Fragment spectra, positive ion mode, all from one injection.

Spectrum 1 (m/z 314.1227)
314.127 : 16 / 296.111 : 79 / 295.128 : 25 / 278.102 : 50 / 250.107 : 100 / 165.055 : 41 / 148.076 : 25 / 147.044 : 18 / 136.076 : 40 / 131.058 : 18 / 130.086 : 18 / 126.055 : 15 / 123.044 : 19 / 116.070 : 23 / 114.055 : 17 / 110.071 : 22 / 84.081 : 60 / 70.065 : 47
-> Best ion formula, uncertain: C14H20NO7+. RT 0.4 min.
Annotated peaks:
70.065 C4H8N+
84.081 C5H10N+
114.055 C5H8NO2+
116.070 C5H10NO2+
123.044 C7H7O2+
126.055 C6H8NO2+
130.086 C6H12NO2+
136.076 C8H10NO+
147.044 C9H7O2+
148.076 C9H10NO+
165.055 C9H9O3+
250.107 C13H16NO4+
278.102 C14H16NO5+
314.127 C14H20NO7+ precursor

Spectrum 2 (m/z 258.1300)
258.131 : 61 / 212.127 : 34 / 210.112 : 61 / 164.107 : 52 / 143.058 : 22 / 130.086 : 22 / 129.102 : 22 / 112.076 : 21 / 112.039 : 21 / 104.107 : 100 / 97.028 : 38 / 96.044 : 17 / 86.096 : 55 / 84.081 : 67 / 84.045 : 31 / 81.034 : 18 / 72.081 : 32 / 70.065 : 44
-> Best ion formula, uncertain: C10H21NNaO5+. This ion alone may not settle the call. RT 0.4 min.
Annotated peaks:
70.065 C4H8N+
72.081 C4H10N+
81.034 C5H5O+
84.045 C4H6NO+
84.081 C5H10N+
86.096 C5H12N+
96.044 C5H6NO+
97.028 C5H5O2+
104.107 C5H14NO+
112.039 C5H6NO2+
112.076 C6H10NO+
130.086 C6H12NO2+
164.107 C10H14NO+
258.131 C10H21NNaO5+ precursor

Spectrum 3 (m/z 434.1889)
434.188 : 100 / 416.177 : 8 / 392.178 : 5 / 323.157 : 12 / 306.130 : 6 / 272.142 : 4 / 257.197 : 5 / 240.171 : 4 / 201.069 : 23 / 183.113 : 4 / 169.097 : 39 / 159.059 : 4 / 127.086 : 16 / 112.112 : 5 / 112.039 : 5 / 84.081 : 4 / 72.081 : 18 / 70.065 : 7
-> C17H32N5O4S2+; most likely C17H31N5O4S2 as [M+H]+. No structure assigned. RT 0.4 min.
Annotated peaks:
70.065 C4H8N+
72.081 C4H10N+
84.081 C5H10N+
112.039 C5H6NO2+
112.112 C7H14N+
127.086 C6H11N2O+
159.059 C6H11N2OS+
169.097 C8H13N2O2+
183.113 C9H15N2O2+
240.171 C12H22N3O2+
257.197 C12H25N4O2+
272.142 C12H22N3O2S+
306.130 C12H24N3O2S2+
323.157 C12H27N4O2S2+
392.178 C15H30N5O3S2+
416.177 C17H30N5O3S2+
434.188 C17H32N5O4S2+ precursor

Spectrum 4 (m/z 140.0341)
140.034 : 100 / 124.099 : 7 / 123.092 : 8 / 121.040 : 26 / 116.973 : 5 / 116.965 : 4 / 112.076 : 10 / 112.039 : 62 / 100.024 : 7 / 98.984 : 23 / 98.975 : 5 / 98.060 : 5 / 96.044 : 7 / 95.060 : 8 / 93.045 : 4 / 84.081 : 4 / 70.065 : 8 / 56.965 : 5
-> C6H6NO3+; most likely C6H5NO3 as [M+H]+. No structure assigned. RT 0.4 min.

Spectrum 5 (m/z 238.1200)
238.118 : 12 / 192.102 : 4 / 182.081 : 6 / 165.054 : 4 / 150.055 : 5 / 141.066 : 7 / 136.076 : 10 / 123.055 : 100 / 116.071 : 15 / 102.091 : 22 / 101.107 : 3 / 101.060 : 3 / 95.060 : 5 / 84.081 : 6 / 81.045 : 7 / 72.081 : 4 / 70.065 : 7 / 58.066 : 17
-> Small ions: 141.066 C6H9N2O2+, 136.076 C8H10NO+, 123.055 C6H7N2O+, 116.071 C5H10NO2+, 102.091 C5H12NO+, 84.081 C5H10N+, 81.045 C4H5N2+, 70.065 C4H8N+, 58.066 C3H8N+. RT 0.4 min.

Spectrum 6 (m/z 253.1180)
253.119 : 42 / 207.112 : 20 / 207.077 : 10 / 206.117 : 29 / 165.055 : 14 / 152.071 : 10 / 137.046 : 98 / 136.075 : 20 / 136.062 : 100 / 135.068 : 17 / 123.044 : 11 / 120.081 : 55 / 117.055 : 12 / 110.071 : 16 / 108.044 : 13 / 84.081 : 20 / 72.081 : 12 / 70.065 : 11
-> C12H17N2O4+; most likely C12H16N2O4 as [M+H]+. No structure assigned. RT 0.4 min.

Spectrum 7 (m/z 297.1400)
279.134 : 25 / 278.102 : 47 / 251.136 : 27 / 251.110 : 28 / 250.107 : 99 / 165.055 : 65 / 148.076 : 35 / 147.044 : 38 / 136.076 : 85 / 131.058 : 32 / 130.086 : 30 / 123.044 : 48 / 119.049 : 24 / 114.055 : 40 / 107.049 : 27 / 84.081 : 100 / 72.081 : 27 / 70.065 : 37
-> Precursor loses CH2O2 to 251.136. Small ions: 130.086 C6H12NO2+, 84.081 C5H10N+, 72.081 C4H10N+, 70.065 C4H8N+. Commonly read as 84.081 (lysine or pipecolate immonium), 70.065 (proline immonium), though other structures fit. RT 0.4 min.

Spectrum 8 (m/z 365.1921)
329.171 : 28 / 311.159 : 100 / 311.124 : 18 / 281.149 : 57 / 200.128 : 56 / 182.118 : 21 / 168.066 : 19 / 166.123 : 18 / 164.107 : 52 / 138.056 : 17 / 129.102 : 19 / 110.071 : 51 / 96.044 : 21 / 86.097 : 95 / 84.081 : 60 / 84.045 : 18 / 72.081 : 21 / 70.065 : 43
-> Best ion formula, uncertain: C15H29N2O8+. RT 0.4 min.
Annotated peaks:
70.065 C4H8N+
72.081 C4H10N+
84.045 C4H6NO+
84.081 C5H10N+
86.097 C5H12N+
96.044 C5H6NO+
129.102 C6H13N2O+
138.056 C7H8NO2+
164.107 C10H14NO+
166.123 C10H16NO+
168.066 C8H10NO3+
182.118 C10H16NO2+
200.128 C10H18NO3+
281.149 C14H21N2O4+
311.159 C15H23N2O5+
329.171 C15H25N2O6+

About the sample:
Organism or sample type: Mus musculus
Mass spectrometer: Q Exactive
Study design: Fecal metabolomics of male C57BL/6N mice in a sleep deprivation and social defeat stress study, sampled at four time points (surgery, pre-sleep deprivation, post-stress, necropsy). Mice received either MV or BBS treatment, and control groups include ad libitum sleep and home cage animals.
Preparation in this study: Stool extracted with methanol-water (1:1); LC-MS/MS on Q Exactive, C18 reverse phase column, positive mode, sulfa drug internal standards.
This injection: strain: C57BL/6N; sleep: sleep deprivation; extract: methanol-water (1:1); time: pre sleep deprivation; material: stool; latitude and longitude as deposited: 42.06 N, 87.67 W; method: C18 reverse phase, positive mode, Q Exactive; treatment: BBS (control)
Study: ONR Primary - Stool
Tags: sleep, GNPS, ONR, Stool, Metabolomics
